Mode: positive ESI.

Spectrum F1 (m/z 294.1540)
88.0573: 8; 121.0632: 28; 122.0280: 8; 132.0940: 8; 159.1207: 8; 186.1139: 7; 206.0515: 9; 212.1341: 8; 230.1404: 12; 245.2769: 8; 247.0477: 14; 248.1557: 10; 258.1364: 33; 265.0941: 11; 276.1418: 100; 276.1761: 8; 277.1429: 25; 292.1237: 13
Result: Ion formula C12H24NO7+; adduct and structure open. A better scan would help confirm this. tR 31 s.

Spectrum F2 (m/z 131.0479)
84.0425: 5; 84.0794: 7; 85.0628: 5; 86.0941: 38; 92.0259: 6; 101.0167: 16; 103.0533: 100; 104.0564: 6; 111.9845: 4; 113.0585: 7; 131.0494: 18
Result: Losses from the precursor: CO to 103.0533. Low-mass fragments fit 103.0533 C8H7+. tR 39 s.

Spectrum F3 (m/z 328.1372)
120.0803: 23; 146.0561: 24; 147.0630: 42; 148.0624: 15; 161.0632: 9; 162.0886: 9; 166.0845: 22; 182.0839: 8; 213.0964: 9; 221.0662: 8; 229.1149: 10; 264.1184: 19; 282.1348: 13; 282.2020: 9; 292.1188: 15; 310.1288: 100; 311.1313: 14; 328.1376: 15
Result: Ion C15H22NO7+, likely [M+H]+ of C15H21NO7; structure open. A better scan would help confirm this. tR 45 s.
Assigned peaks: 120.0803 C8H10N+ | 213.0964 C7H17O7+ | 221.0662 C8H13O7+ | 282.1348 C14H20NO5+ | 292.1188 C15H18NO5+ | 310.1288 C15H20NO6+ | 328.1376 C15H22NO7+ precursor

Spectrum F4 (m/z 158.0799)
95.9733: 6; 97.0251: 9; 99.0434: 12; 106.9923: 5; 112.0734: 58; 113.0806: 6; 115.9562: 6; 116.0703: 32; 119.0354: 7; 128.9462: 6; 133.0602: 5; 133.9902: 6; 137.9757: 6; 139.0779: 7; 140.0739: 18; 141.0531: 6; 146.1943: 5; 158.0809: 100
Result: Ion formula C7H12NO3+; adduct and structure open. A better scan would help confirm this. tR 48 s.

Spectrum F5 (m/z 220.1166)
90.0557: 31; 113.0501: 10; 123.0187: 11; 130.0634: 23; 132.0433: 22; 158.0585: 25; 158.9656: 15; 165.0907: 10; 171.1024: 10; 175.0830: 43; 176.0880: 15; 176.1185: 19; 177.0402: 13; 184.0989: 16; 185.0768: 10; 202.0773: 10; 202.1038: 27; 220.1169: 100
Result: Ion formula probably C9H18NO5+. A better scan would help confirm this. tR 50 s.

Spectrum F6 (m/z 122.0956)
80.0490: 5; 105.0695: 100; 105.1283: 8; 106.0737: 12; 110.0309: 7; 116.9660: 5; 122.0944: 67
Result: Losses from the precursor: NH3 to 105.0695. Tentative formulas, best first: C8H12N+ (score 0.74, explains 52%). If C8H12N+: assigned ions: 105.0695 C8H9+, 80.0490 C5H6N+. tR 62 s.

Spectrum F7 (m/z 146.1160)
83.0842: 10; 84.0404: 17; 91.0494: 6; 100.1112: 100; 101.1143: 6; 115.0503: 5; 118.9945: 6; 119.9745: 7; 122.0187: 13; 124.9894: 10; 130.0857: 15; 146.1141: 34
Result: Losses from the precursor: CH2O2 to 100.1112. Low-mass fragments fit 100.1112 C6H14N+. tR 66 s.

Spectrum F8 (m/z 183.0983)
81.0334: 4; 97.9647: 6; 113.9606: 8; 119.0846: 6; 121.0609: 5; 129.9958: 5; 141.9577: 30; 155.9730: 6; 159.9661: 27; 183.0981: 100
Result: Reads as inorganic or metal-containing ion. tR 82 s.

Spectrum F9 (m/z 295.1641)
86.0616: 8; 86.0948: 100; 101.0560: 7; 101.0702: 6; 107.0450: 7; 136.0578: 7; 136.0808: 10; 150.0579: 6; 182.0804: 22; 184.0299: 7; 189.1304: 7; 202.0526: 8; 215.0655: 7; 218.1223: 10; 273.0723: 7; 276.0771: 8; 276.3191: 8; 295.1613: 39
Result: Ion formula probably C15H23N2O4+. Much of the strong signal is not assigned to this ion. tR 114 s.

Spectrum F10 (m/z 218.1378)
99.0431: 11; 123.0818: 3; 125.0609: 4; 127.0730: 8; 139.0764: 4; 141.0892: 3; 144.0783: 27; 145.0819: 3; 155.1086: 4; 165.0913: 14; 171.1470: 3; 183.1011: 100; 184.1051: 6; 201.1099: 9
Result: Ion formula probably C10H20NO4+. A better scan would help confirm this. tR 120 s.
Assigned peaks: 99.0431 C5H7O2+ | 165.0913 C10H13O2+ | 183.1011 C10H15O3+

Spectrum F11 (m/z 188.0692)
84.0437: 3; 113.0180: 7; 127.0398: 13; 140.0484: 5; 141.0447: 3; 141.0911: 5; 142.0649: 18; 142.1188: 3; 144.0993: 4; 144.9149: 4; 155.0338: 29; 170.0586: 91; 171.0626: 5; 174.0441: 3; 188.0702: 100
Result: Ion formula C11H10NO2+; adduct and structure open. A better scan would help confirm this. tR 126 s.
Assigned peaks: 140.0484 C10H6N+ | 142.0649 C10H8N+ | 170.0586 C11H8NO+ | 188.0702 C11H10NO2+ precursor

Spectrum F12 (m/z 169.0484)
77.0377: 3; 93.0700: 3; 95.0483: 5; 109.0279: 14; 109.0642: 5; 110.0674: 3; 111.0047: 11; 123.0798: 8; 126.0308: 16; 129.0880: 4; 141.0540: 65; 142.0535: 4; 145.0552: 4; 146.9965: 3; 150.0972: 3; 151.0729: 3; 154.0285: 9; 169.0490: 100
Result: Ion formula probably C8H9O4+. This ion alone may not settle the call. tR 127 s.
Assigned peaks: 77.0377 C6H5+ | 95.0483 C6H7O+ | 109.0279 C6H5O2+ | 126.0308 C6H6O3+• | 141.0540 C7H9O3+ | 169.0490 C8H9O4+ precursor

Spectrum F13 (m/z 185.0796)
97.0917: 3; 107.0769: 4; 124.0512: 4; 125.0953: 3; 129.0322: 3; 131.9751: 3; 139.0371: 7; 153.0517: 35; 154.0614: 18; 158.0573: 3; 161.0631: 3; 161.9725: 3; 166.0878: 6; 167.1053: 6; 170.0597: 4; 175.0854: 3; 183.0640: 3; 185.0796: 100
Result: Ion formula C9H13O4+; adduct and structure open. A better scan would help confirm this. tR 135 s.

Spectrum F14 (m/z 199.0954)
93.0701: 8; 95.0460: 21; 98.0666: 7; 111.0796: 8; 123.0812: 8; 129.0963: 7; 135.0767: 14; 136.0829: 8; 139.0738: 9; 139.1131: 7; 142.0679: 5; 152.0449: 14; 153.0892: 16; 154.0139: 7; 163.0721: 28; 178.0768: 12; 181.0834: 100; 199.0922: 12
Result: Ion formula C10H15O4+; adduct and structure open. A better scan would help confirm this. tR 137 s.

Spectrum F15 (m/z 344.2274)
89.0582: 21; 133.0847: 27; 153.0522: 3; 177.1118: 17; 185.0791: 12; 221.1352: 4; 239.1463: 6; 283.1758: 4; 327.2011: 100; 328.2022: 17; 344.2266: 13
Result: [M+NH4]+ of C14H30O8, probably heptaethylene glycol, OCCOCCOCCOCCOCCOCCOCCO. Likely class: Organooxygen compounds. A better scan would help confirm this. tR 141 s.
Structure candidates for C14H30O8 [M+NH4]+, most likely first: heptaethylene glycol, OCCOCCOCCOCCOCCOCCOCCO: 0.89 | not listed: 0.11
Assigned peaks: 133.0847 C6H13O3+ (*CCOCCOCCO) | 177.1118 C8H17O4+ (*CCOCCOCCOCCO) | 327.2011 C14H31O8+ | 344.2266 C14H34NO8+ precursor

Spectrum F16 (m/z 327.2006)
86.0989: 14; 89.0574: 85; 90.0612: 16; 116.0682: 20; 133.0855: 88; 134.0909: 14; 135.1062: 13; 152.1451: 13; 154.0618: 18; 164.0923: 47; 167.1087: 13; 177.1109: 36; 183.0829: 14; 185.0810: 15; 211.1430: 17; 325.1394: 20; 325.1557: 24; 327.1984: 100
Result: [M+H]+ of C14H30O8; best candidate, uncertain: heptaethylene glycol, OCCOCCOCCOCCOCCOCCOCCO. Much of the strong signal is not assigned to this ion. tR 141 s.

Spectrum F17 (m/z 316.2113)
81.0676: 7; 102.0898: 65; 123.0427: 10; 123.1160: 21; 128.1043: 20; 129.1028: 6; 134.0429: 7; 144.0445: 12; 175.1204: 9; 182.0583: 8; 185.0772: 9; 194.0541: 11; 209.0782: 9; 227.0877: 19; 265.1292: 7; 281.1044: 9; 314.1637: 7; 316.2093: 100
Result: Ion formula C16H30NO5+; adduct and structure open. A better scan would help confirm this. tR 142 s.

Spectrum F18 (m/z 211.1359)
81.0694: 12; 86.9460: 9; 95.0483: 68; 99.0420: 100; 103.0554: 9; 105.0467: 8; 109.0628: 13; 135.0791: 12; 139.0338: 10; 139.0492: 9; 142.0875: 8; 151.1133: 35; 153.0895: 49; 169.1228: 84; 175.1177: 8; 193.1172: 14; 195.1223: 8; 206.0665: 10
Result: Unassigned. tR 144 s.

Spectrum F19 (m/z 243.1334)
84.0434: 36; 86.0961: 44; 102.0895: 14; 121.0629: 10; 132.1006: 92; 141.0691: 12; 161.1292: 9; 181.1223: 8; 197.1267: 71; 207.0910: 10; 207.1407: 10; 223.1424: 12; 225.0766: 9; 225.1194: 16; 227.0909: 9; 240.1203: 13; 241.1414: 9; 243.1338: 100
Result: Ion C11H19N2O4+, likely [M+H]+ of C11H18N2O4; structure open. tR 145 s.

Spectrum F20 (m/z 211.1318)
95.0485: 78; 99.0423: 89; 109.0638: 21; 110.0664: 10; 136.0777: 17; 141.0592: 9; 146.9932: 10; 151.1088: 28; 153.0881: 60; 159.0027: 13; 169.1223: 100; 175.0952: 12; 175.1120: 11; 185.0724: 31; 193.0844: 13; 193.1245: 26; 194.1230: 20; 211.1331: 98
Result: Ion formula probably C12H19O3+. A better scan would help confirm this. tR 145 s.

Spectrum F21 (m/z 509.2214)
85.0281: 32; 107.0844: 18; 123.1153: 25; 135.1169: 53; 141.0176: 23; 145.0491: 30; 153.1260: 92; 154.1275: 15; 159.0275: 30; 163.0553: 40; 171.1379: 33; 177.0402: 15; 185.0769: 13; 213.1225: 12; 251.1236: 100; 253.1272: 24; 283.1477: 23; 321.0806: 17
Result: Ion formula probably C22H37O13+. tR 145 s.

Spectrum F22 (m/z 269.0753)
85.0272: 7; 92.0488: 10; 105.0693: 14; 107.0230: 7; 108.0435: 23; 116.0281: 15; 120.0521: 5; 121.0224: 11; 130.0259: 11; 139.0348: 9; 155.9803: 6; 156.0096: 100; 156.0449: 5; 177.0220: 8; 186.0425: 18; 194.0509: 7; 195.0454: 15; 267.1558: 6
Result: Low-mass fragments fit 92.0488 C6H6N+. tR 153 s.

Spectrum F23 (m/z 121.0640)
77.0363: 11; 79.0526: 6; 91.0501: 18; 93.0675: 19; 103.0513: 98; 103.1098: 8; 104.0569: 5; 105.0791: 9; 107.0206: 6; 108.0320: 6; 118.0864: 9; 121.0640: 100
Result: Ion formula probably C8H9O+. A better scan would help confirm this. tR 153 s.

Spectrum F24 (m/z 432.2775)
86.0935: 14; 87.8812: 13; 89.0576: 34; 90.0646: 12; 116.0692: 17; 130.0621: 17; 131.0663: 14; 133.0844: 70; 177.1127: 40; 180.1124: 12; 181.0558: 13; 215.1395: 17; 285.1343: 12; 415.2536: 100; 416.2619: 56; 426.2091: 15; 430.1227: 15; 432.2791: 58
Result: Ion formula probably C18H42NO10+. The call may need more than this one scan. tR 158 s.

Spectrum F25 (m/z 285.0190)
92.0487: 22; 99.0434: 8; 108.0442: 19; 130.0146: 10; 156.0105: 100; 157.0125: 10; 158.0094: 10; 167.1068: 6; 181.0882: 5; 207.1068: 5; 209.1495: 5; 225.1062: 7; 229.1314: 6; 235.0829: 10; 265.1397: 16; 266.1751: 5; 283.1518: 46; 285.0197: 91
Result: [M+H]+ of C10H9ClN4O2S, probably Sulfachloropyridazine, Nc1ccc(S(=O)(=O)Nc2ccc(Cl)nn2)cc1. Likely class: Benzene and substituted derivatives. tR 166 s.
Structure candidates for C10H9ClN4O2S [M+H]+, most likely first: Sulfachloropyridazine, Nc1ccc(S(=O)(=O)Nc2ccc(Cl)nn2)cc1: 0.74 | Sulfaclozine, Nc1ccc(S(=O)(=O)Nc2cncc(Cl)n2)cc1: 0.15 | not listed: 0.11
Assigned peaks: 92.0487 C6H6N+ (*c1ccc(N)cc1) | 99.0434 C5H7O2+ | 108.0442 C6H6NO+ | 156.0105 C6H6NO2S+ (*S(=O)(=O)c1ccc(N)cc1) | 285.0197 C10H10ClN4O2S+ precursor

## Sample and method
Source: Homo sapiens
Acquired on: maXis
Preparation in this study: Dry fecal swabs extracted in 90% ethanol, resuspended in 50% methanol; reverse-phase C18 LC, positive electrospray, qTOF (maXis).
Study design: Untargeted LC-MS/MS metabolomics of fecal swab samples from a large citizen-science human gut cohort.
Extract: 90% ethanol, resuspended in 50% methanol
Material: feces
Title: AmericanGut3K dataset
Tags: Fecal
Accession: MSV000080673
